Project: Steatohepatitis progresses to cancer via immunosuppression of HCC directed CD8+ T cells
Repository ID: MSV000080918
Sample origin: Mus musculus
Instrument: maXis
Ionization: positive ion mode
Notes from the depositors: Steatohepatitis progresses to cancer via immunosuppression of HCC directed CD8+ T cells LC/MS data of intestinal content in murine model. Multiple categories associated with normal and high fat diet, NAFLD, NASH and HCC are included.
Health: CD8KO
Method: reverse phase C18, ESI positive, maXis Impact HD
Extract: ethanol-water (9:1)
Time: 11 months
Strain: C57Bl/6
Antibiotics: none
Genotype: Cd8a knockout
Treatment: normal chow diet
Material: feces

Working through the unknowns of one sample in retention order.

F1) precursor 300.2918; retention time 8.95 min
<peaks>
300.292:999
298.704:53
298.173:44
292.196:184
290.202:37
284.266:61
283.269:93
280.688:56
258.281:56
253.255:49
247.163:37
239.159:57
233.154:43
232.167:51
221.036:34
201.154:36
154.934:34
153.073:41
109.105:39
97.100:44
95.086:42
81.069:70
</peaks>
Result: Best ion formula, uncertain: C18H38NO2+.

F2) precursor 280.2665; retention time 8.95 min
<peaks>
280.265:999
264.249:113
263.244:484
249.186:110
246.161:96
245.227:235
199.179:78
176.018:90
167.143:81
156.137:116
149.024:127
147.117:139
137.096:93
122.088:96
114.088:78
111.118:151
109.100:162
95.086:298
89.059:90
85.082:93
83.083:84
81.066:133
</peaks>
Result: Best ion formula, uncertain: C18H34NO+.

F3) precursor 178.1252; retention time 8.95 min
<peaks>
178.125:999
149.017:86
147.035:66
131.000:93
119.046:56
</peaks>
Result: Ion formula C11H16NO+; adduct and structure open. This scan alone may not settle the call.
